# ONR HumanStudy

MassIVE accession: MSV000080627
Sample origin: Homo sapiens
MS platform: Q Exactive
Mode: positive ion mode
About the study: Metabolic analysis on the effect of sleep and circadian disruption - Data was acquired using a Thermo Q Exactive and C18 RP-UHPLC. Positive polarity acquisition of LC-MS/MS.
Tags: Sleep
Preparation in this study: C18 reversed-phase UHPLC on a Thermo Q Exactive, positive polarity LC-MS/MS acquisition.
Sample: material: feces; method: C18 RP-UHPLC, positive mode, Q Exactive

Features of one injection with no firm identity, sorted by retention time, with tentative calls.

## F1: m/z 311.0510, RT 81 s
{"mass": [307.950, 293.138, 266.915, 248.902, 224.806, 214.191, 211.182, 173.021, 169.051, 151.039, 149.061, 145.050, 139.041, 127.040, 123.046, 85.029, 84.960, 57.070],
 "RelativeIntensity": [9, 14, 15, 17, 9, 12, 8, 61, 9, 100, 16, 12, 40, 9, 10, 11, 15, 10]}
Best ion formula, uncertain: C15H12NaO6+. Another ion of the same compound would help confirm this.
Peak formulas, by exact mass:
- 85.029 C4H5O2+
- 123.046 C7H7O2+
- 127.040 C6H7O3+
- 149.061 C9H9O2+
- 151.039 C8H7O3+
- 173.021 C8H6NaO3+

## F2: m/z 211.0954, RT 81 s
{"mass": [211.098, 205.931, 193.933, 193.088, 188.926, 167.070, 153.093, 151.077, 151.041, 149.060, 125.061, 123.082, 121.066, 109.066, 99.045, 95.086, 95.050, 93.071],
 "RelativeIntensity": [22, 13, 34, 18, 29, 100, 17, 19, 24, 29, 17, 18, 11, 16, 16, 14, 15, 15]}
Best ion formula, uncertain: C11H15O4+.
Peak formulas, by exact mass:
- 93.071 C7H9+
- 95.050 C6H7O+
- 95.086 C7H11+
- 99.045 C5H7O2+
- 109.066 C7H9O+
- 121.066 C8H9O+ (loss of C3H6O3)
- 123.082 C8H11O+ (loss of C3H4O3)
- 125.061 C7H9O2+ (loss of C4H6O2)
- 149.060 C9H9O2+ (loss of C2H6O2)
- 167.070 C9H11O3+ (loss of C2H4O)
- 211.098 C11H15O4+ (precursor)

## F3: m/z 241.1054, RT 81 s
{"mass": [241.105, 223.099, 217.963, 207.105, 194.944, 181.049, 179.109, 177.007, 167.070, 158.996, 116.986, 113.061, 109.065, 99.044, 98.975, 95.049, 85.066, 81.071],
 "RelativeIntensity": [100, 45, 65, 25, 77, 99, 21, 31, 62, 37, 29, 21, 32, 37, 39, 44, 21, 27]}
Best ion formula, uncertain: C12H17O5+. A better scan would help confirm this.
Peak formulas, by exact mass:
- 81.071 C6H9+
- 85.066 C5H9O+
- 95.049 C6H7O+
- 99.044 C5H7O2+
- 109.065 C7H9O+
- 113.061 C6H9O2+
- 167.070 C9H11O3+ (loss of C3H6O2)
- 181.049 C9H9O4+ (loss of C3H8O)
- 241.105 C12H17O5+ (precursor)

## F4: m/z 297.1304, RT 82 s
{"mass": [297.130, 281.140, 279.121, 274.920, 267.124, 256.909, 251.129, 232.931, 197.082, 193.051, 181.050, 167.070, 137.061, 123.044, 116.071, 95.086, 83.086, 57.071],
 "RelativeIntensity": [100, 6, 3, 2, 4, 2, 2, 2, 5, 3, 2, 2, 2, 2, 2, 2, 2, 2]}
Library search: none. No confident formula. Precursor loses H2O to 279.121. By mass alone: 116.071 C5H10NO2+, 95.086 C7H11+, 83.086 C6H11+, 57.071 C4H9+.

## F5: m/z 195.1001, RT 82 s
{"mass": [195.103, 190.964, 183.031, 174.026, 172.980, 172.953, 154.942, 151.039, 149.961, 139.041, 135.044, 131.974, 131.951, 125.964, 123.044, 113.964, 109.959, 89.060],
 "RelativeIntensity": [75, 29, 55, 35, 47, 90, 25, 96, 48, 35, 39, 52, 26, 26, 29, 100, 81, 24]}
Composition C11H15O3+; not identified further. A better scan would help confirm this. Much of the strong signal is not assigned to this ion.

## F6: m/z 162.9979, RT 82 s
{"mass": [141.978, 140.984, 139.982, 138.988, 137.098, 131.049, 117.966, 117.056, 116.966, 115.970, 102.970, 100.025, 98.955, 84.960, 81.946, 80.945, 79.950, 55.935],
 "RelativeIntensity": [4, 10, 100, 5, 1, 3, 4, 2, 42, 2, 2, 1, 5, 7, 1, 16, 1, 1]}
Likely inorganic or metal-containing ion.

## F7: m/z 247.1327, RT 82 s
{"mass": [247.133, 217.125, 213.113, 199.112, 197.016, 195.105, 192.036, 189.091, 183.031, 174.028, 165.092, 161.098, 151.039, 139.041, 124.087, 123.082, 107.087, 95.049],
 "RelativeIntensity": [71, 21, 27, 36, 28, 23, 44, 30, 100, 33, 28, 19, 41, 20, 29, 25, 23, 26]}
Composition C15H19O3+; not identified further. A better scan would help confirm this.

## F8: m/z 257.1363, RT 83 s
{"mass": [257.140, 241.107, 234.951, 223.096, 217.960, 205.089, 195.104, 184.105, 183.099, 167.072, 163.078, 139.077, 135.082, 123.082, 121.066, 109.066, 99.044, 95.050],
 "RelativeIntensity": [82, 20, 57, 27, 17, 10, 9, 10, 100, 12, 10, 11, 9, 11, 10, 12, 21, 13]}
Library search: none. No confident formula.
